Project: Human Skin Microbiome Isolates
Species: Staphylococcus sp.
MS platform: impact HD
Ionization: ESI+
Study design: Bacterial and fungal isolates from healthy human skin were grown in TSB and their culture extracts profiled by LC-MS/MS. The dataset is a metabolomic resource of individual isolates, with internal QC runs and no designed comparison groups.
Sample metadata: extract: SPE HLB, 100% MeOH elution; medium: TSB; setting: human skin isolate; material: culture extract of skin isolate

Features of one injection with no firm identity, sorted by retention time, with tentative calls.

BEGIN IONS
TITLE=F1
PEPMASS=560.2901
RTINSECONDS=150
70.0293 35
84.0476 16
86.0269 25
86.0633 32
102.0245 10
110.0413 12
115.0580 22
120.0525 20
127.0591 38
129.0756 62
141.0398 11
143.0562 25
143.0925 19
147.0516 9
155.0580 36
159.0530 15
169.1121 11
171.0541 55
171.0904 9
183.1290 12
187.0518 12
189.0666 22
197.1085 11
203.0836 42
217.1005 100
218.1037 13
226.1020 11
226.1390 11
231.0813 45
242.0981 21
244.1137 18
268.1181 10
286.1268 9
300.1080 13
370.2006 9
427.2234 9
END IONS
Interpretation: Fragments with one fitting formula: 143.0925 C5H11N4O+.

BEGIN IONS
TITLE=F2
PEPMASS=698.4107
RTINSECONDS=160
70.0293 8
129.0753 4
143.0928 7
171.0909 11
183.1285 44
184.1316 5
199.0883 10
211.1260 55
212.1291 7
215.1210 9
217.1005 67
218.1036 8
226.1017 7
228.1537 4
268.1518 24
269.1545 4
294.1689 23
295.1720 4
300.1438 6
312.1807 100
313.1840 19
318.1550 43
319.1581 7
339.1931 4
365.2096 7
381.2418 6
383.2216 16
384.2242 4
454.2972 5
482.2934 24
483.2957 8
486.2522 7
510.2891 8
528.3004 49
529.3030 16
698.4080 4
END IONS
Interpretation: Fragments with one fitting formula: 143.0928 C5H11N4O+, 70.0293 C3H4NO+.

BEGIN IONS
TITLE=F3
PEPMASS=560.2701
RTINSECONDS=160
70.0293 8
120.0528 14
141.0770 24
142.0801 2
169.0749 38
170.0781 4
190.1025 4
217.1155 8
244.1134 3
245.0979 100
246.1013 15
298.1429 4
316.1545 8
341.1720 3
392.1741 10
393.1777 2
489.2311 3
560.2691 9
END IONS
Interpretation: Fragments with one fitting formula: 141.0770 C5H9N4O+, 70.0293 C3H4NO+.

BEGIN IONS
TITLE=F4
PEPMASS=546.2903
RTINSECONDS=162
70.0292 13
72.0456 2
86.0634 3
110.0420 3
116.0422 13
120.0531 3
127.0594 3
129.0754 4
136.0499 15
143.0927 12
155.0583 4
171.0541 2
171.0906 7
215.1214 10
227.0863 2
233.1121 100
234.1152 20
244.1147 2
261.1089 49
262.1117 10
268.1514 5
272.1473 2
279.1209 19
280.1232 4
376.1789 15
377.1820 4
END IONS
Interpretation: Fragments with one fitting formula: 143.0927 C5H11N4O+, 70.0292 C3H4NO+.

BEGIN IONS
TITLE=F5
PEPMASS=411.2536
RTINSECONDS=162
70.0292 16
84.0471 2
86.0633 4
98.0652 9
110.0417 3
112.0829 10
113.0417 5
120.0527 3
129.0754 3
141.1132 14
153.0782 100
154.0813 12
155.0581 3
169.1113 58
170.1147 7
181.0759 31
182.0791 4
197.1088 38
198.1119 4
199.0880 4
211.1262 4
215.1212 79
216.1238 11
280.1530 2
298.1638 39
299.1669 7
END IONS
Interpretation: Fragments with one fitting formula: 141.1132 C6H13N4+, 70.0292 C3H4NO+.

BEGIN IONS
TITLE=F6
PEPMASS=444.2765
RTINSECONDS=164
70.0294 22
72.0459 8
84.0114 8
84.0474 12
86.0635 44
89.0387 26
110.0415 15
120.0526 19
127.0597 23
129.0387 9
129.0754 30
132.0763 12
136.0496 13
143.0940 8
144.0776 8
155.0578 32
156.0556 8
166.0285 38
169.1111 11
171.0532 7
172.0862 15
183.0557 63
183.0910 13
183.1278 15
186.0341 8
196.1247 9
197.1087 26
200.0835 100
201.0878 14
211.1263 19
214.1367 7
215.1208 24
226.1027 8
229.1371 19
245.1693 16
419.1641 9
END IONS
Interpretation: Fragments with one fitting formula: 156.0556 C9H6N3+, 89.0387 C7H5+.

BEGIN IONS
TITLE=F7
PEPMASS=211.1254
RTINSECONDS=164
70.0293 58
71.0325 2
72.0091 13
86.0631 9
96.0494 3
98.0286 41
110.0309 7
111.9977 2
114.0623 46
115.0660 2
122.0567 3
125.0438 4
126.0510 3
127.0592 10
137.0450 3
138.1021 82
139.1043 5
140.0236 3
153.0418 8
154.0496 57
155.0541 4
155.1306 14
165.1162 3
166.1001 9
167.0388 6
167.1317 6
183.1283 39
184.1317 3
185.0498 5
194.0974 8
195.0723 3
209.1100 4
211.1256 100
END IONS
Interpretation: Not annotated.

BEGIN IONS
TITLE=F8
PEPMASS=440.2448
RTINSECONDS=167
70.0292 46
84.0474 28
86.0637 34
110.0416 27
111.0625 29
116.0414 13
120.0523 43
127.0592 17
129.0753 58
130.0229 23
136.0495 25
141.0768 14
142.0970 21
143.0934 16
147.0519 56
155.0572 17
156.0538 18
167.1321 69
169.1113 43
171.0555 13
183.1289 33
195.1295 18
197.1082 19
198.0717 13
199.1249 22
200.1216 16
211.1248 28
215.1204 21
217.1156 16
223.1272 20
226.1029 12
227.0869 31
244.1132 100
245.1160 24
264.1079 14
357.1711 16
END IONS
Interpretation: Fragments with one fitting formula: 142.0970 C6H12N3O+, 141.0768 C5H9N4O+, 70.0292 C3H4NO+.

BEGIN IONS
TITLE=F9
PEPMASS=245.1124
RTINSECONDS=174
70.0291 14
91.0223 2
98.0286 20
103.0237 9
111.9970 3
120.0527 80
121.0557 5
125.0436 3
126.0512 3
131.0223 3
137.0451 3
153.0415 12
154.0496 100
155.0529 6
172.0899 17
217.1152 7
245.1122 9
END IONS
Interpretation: Precursor loses C3H9NO2 to 154.0496. Fragments with one fitting formula: 154.0496 C7H8NO3+, 70.0291 C3H4NO+.

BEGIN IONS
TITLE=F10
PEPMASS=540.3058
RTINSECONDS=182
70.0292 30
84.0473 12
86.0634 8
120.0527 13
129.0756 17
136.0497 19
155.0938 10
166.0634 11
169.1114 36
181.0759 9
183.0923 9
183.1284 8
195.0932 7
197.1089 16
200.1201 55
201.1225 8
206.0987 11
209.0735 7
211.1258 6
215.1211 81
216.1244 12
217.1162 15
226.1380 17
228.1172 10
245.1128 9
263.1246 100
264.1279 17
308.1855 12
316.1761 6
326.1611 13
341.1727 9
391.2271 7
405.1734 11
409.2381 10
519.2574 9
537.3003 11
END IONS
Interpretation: Fragments with one fitting formula: 70.0292 C3H4NO+.

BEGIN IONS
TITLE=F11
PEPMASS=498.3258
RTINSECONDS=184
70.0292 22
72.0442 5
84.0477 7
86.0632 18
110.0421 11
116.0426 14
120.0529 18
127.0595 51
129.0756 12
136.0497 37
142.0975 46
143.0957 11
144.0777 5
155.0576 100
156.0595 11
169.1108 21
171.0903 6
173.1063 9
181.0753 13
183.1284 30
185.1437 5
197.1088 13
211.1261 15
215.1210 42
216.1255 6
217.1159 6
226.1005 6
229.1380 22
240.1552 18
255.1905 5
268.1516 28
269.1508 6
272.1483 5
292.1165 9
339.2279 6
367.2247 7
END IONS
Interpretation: Fragments with one fitting formula: 142.0975 C6H12N3O+, 70.0292 C3H4NO+.

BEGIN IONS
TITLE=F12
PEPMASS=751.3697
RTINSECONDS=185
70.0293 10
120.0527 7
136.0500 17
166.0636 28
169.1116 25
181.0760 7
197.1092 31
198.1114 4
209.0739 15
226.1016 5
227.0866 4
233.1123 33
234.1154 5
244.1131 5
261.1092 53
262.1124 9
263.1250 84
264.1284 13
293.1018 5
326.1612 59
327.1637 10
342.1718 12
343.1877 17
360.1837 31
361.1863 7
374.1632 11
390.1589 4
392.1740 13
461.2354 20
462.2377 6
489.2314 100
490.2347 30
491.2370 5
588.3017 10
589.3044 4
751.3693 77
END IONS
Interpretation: Fragments with one fitting formula: 136.0500 C6H6N3O+, 70.0293 C3H4NO+.

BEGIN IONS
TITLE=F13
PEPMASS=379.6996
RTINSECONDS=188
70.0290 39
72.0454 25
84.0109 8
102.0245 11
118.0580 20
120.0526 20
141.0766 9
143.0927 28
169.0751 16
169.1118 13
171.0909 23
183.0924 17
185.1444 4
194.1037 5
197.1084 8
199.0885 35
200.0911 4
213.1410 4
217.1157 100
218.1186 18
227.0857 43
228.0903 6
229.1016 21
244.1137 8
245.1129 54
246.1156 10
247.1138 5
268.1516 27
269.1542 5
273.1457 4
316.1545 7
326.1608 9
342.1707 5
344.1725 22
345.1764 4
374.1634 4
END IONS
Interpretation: Fragments with one fitting formula: 143.0927 C5H11N4O+, 141.0766 C5H9N4O+, 70.0290 C3H4NO+.

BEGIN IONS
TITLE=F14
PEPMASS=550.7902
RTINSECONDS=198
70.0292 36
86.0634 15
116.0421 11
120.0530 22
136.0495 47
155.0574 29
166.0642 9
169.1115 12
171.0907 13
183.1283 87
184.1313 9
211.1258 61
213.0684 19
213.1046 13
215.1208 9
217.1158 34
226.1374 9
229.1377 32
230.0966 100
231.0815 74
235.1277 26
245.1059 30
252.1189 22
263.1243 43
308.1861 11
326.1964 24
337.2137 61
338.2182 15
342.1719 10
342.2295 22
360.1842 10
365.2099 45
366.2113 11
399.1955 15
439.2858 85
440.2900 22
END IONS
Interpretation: Fragments with one fitting formula: 70.0292 C3H4NO+.

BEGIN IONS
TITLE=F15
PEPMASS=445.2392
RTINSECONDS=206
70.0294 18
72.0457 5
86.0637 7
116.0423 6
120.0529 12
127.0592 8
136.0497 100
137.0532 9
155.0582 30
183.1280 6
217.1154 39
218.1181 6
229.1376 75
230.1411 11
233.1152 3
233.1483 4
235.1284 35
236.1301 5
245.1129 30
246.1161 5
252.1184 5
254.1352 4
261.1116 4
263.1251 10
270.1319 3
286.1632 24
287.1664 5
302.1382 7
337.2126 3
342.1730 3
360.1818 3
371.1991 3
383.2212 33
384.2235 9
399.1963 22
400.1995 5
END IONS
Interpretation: Reads as magnesium adduct ion (MgC17H38N2O8Na+). (p = 0.53)

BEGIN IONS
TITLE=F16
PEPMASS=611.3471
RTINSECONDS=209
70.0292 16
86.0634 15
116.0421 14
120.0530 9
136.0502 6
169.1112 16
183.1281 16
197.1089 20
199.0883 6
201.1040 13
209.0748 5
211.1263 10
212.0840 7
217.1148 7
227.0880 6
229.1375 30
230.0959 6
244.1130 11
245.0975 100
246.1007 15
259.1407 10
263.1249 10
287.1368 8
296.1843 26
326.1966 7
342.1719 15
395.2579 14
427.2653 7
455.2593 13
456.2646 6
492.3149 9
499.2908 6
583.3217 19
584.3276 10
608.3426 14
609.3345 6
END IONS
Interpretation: Fragments with one fitting formula: 136.0502 C6H6N3O+, 70.0292 C3H4NO+.
